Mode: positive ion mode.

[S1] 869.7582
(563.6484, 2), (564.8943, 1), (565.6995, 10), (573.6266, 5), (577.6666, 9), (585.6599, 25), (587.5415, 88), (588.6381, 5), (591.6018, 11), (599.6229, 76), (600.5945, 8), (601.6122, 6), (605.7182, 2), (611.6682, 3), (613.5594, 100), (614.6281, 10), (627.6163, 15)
Ion C54H102NaO6+, likely [M+Na]+ of C54H102O6; structure open. A better scan would help confirm this. Confidence 0.88. RT 28.5 min.
Assigned peaks: 613.5594 = C41H73O3+ | 577.6666 = C41H85+

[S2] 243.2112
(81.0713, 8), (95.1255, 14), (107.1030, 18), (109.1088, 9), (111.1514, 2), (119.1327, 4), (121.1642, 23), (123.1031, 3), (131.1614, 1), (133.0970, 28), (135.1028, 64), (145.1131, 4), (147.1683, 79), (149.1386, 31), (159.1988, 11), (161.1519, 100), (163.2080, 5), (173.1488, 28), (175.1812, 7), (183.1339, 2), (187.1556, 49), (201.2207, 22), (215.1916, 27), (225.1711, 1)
The ion is C18H27+. A better scan would help confirm this. Some main peaks are unassigned, so the spectrum may be mixed. RT 28.5 min.

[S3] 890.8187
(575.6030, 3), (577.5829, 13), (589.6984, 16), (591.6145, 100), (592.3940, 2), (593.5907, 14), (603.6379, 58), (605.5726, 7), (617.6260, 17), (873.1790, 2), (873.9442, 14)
The ion is C56H108NO6+. A better scan would help confirm this. RT 28.6 min.

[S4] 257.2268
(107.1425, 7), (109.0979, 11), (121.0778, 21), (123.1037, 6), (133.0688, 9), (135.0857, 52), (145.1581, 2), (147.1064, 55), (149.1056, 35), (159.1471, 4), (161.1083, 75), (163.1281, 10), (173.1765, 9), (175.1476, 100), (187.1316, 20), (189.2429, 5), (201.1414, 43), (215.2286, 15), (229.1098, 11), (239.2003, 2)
The ion is C19H29+. A better scan would help confirm this. Some main peaks are unassigned, so the spectrum may be mixed. RT 28.6 min.

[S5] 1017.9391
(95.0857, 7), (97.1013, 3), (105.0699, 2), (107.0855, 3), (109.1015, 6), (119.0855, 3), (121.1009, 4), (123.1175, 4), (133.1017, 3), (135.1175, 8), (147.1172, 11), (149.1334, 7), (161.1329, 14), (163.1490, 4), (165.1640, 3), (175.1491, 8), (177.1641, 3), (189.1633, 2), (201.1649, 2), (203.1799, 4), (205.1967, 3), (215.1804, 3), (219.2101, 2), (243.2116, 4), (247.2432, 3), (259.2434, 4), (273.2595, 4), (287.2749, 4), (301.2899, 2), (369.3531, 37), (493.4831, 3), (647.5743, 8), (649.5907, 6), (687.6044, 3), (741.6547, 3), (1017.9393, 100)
By mass alone: 165.1640 C12H21+, 163.1490 C12H19+, 161.1329 C12H17+, 149.1334 C11H17+, 147.1172 C11H15+, 135.1175 C10H15+, 133.1017 C10H13+, 123.1175 C9H15+, 121.1009 C9H13+, 119.0855 C9H11+, 109.1015 C8H13+, 107.0855 C8H11+, 105.0699 C8H9+, 97.1013 C7H13+, 95.0857 C7H11+. No formula scored well. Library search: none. RT 28.6 min.

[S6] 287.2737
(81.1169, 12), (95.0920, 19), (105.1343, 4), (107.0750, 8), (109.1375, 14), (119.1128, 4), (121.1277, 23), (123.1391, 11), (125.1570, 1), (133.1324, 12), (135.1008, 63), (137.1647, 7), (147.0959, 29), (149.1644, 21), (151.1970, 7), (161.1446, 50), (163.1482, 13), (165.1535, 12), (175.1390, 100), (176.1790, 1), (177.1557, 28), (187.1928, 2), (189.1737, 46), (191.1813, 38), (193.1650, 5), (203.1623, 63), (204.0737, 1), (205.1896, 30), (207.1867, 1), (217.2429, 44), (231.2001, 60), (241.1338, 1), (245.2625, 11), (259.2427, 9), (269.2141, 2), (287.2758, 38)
The ion is C21H35+. A better scan would help confirm this. Some main peaks are unassigned, so the spectrum may be mixed. RT 28.6 min.

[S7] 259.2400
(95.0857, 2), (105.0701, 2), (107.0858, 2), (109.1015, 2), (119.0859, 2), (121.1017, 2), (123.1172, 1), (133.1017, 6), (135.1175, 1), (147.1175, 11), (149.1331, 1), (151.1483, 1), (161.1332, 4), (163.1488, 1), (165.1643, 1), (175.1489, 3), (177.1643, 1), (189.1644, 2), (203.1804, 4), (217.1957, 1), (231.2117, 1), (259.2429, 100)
By mass alone: 151.1483 C11H19+, 123.1172 C9H15+, 109.1015 C8H13+, 95.0857 C7H11+. No formula scored well. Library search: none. RT 28.6 min.

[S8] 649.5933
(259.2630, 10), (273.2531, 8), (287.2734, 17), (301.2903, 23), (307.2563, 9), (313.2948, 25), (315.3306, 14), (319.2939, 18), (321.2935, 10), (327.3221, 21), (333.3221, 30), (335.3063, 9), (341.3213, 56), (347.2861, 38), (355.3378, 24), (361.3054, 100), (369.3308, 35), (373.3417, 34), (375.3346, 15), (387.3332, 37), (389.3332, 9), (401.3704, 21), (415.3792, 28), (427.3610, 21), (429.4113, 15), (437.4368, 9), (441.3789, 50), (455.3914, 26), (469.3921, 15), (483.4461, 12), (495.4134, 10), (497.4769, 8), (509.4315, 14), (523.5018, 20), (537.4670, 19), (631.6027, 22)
Tentative composition C45H77O2+. A better scan would help confirm this. Some main peaks are unassigned, so the spectrum may be mixed. RT 28.6 min.

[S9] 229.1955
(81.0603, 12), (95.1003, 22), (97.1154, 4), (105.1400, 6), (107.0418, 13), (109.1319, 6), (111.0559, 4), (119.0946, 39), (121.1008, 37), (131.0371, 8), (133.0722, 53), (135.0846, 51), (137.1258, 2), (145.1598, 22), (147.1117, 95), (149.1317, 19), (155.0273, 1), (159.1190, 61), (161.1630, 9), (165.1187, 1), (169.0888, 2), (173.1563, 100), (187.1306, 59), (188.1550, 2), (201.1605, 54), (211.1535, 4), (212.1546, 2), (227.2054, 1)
By mass alone: 121.1008 C9H13+. No formula scored well. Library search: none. RT 28.6 min.

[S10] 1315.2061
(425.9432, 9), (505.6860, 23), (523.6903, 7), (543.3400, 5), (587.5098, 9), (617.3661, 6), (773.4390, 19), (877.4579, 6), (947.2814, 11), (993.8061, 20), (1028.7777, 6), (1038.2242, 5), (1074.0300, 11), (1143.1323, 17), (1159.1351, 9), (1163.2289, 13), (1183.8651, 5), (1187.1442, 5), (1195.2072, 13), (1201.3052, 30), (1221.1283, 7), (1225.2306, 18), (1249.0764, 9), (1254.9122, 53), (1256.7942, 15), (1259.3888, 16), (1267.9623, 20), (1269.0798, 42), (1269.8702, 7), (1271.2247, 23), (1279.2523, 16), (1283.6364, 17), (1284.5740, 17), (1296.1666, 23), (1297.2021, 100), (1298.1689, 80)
The ion is C90H156NO4+. Another ion of the same compound would help confirm this. RT 28.7 min.

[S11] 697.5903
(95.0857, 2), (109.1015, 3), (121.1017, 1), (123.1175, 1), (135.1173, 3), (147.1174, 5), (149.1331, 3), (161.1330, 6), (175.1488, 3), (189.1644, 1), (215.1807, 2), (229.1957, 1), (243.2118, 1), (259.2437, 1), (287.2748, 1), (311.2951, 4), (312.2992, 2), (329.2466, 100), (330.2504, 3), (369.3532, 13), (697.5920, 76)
Ion C47H78NaO2+, likely [M+Na]+ of C47H78O2; structure open. Class: Steroids and steroid derivatives. Confidence 0.95. RT 28.7 min.
Assigned peaks: 697.5920 = C47H78NaO2+ precursor | 369.3532 = C27H45+ | 329.2466 = C20H34NaO2+ | 311.2951 = C20H39O2+ | 161.1330 = C12H17+ | 147.1174 = C11H15+

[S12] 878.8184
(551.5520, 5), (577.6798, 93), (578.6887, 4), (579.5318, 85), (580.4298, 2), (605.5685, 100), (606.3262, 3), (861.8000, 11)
Tentative composition C55H108NO6+. RT 28.7 min.

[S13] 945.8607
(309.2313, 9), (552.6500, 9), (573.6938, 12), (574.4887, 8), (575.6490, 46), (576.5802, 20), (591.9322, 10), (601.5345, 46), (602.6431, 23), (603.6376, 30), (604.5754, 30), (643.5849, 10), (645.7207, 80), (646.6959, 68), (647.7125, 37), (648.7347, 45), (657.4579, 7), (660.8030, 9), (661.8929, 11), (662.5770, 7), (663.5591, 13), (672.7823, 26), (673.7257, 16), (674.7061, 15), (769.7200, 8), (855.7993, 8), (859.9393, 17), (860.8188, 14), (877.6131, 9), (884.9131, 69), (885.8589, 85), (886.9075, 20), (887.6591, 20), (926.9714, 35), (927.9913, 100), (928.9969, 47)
Tentative composition C59H113N2O6+. Another ion of the same compound would help confirm this. RT 28.8 min.

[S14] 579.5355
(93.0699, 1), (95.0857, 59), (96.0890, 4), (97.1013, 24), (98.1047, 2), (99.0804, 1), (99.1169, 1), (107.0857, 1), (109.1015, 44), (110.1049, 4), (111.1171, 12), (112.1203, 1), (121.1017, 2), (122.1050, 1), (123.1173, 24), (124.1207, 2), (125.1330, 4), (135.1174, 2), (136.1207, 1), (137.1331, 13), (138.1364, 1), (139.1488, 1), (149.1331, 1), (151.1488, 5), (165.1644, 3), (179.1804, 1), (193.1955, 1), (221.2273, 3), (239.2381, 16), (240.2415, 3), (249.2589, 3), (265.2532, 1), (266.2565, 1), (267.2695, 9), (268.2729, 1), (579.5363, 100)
Tentative composition C37H71O4+. RT 28.8 min.
Assigned peaks: 579.5363 = C37H71O4+ precursor | 267.2695 = C18H35O+ | 249.2589 = C18H33+ | 239.2381 = C16H31O+ | 221.2273 = C16H29+ | 165.1644 = C12H21+ | 151.1488 = C11H19+ | 137.1331 = C10H17+ | 125.1330 = C9H17+ | 123.1173 = C9H15+ | 111.1171 = C8H15+ | 109.1015 = C8H13+ | 97.1013 = C7H13+ | 95.0857 = C7H11+

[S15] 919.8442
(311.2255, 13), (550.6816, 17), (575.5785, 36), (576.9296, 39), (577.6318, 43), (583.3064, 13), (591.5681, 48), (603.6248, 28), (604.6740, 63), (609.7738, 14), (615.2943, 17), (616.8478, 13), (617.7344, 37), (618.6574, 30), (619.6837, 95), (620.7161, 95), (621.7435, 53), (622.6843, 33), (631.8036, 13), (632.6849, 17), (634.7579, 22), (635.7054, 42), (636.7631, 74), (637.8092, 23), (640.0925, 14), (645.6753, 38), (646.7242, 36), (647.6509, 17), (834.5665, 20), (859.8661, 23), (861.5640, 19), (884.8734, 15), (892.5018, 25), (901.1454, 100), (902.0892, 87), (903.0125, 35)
Tentative composition C57H111N2O6+. Another ion of the same compound would help confirm this. RT 28.8 min.

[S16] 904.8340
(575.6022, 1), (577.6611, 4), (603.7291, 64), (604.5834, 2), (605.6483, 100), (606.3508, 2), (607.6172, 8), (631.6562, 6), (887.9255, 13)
Tentative composition C57H110NO6+. Class: Glycerolipids. A better scan would help confirm this. Confidence 0.84. RT 28.9 min.

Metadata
Mass spectrometer: LTQ Velos ETD
Study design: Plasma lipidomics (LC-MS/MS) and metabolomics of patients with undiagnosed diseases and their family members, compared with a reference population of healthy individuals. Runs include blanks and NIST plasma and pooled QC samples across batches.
Method: LC-MS/MS lipidomics, positive mode
Run type: pooled QC
Project: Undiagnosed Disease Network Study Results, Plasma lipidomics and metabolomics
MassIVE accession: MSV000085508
